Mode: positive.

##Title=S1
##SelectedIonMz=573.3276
100.0354 = 2
102.0867 = 4
112.0408 = 1 (C5H6NO2+)
269.1054 = 1
287.1149 = 1
301.1430 = 1
373.2119 = 8 (C16H29N4O6+)
387.2233 = 20
388.2209 = 3 (C16H30N5O6+)
573.3229 = 100 (C25H45N6O9+ (precursor))
Interpretation: [M+H]+ of C25H44N6O9, probably O=C1CCC(=O)N(O)CCCCCNC(=O)CCC(=O)N(O)CCCCNC(=O)CCC(=O)N(O)CCCCN1. Elutes at 6.9 min.
Ranked candidates for C25H44N6O9 [M+H]+: O=C1CCC(=O)N(O)CCCCCNC(=O)CCC(=O)N(O)CCCCNC(=O)CCC(=O)N(O)CCCCN1 0.77; other 0.23

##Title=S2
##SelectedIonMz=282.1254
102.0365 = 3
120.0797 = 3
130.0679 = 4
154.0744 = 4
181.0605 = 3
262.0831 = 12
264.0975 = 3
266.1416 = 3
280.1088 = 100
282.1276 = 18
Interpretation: Ion formula probably C16H16N3O2+. Another ion of the same compound would help confirm this. Elutes at 7.5 min.

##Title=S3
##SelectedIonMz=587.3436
100.0334 = 3
102.0864 = 6
283.1251 = 2
301.1392 = 2
387.2225 = 14
388.2289 = 3
401.2381 = 9
402.2434 = 2
501.2502 = 2 (C22H37N4O9+ loss of C4H10N2)
587.3381 = 100 (C26H47N6O9+ (precursor))
Interpretation: [M+H]+ of C26H46N6O9; best candidate, uncertain: desmethylenylnocardamine, O=C1CCC(=O)N(O)CCCCCNC(=O)CCC(=O)N(O)CCCCNC(=O)CCC(=O)N(O)CCCCCN1. Elutes at 7.5 min.
Ranked candidates: desmethylenylnocardamine, O=C1CCC(=O)N(O)CCCCCNC(=O)CCC(=O)N(O)CCCCNC(=O)CCC(=O)N(O)CCCCCN1 as [M+H]+ 0.60; NCCCCN(O)C(=O)CCC(=O)NCCCCCN(O)C(=O)CCC(=O)NCCCCCN(O)C(=O)CCC(=O)O as [M+H-H2O]+ 0.04; other 0.36

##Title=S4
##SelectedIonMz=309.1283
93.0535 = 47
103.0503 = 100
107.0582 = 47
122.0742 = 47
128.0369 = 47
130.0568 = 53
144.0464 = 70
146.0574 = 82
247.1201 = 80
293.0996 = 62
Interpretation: Fragments with one fitting formula: 93.0535 C3H9O3+. Formula: undetermined. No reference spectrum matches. Elutes at 7.4 min.

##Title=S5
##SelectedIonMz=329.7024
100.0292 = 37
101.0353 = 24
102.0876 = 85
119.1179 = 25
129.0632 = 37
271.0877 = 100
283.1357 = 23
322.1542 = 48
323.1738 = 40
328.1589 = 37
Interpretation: Fragments with one fitting formula: 119.1179 C5H15N2O+. Formula: undetermined. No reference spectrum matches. Elutes at 6.9 min.

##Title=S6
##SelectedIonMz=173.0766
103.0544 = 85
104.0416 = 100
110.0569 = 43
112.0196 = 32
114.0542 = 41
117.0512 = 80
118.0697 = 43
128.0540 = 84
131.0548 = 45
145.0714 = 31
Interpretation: Precursor loses CH3NO to 128.0540. Formula: undetermined. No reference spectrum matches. Elutes at 7.1 min.

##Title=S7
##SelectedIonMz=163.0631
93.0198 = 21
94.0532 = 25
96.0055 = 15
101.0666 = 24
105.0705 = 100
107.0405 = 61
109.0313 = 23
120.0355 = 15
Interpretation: Precursor loses 3 H2O to 109.0313. Fragments with one fitting formula: 105.0705 C8H9+. Formula: undetermined. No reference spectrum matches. Elutes at 6.8 min.

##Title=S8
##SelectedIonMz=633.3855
100.0339 = 4
102.0882 = 7
115.0359 = 14
116.0360 = 1 (C4H6NO3+)
315.1556 = 4
319.2315 = 3 (C14H31N4O4+)
401.2426 = 1
515.2717 = 3 (C23H39N4O9+)
516.2739 = 1
633.3823 = 100 (C28H53N6O10+ (precursor))
Interpretation: C28H53N6O10+; most likely C28H52N6O10 as [M+H]+. No structure assigned. Elutes at 7.0 min.
Ranked candidates for C28H52N6O10 [M+H]+: CC(CC(=O)N(O)CCCCCNC(=O)CCC(=O)N(O)CCCCCNC(=O)CCC(=O)N(O)CCCCCN)C(=O)O (in silico) 0.09; NCCCCCN(O)C(=O)CCC(=O)NCCCCCN(O)C(=O)CCC(=O)NCCCCCN(O)C(=O)CCCC(=O)O (in silico) 0.05; COC(=O)CCC(=O)N(O)CCCCCNC(=O)CCC(=O)N(O)CCCCCNC(=O)CCC(=O)N(O)CCCCCN (in silico) 0.05; other 0.81

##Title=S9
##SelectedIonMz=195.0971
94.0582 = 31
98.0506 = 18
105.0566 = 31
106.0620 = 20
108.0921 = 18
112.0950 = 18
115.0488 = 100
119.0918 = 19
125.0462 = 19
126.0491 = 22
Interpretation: Formula: undetermined. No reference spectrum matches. Elutes at 7.3 min.

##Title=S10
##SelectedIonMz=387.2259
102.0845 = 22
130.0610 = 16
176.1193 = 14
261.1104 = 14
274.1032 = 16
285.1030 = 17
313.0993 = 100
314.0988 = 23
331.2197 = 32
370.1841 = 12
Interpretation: Formula: undetermined. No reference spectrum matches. Elutes at 7.6 min.

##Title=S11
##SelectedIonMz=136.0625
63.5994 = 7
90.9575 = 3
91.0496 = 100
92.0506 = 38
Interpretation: Ion formula probably C5H6N5+. Some main peaks are unassigned, so the spectrum may be mixed. Elutes at 7.1 min.

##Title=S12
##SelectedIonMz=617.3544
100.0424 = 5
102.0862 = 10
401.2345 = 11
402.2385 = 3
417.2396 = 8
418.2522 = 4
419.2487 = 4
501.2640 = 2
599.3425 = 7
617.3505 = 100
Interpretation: Precursor loses H2O to 599.3425. Formula: undetermined. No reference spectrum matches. Elutes at 7.3 min.

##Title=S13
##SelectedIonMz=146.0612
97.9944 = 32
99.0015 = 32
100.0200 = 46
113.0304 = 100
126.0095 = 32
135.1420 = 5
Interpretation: Ion formula probably C9H8NO+. Another ion of the same compound would help confirm this. Some main peaks are unassigned, so the spectrum may be mixed. Elutes at 7.0 min.

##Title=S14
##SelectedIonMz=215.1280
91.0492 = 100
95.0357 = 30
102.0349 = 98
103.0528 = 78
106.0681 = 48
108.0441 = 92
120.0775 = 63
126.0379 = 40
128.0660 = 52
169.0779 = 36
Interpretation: Formula: undetermined. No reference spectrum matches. Elutes at 6.8 min.

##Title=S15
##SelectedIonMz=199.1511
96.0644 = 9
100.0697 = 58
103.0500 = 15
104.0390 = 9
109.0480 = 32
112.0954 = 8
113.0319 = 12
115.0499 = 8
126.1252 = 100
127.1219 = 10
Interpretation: Formula: undetermined. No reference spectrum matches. Elutes at 7.7 min.

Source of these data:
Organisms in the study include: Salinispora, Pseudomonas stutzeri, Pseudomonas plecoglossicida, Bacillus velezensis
Acquired on: micrOTOF-Q II
Preparation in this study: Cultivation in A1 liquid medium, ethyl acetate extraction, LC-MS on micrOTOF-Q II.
Study design: Marine bacterial isolates were grown in A1 liquid medium and extracted with ethyl acetate for molecular networking. The runs cover different isolates plus a medium control.
Medium: A1 liquid medium
Extract: ethyl acetate
Material: culture extract
Dataset: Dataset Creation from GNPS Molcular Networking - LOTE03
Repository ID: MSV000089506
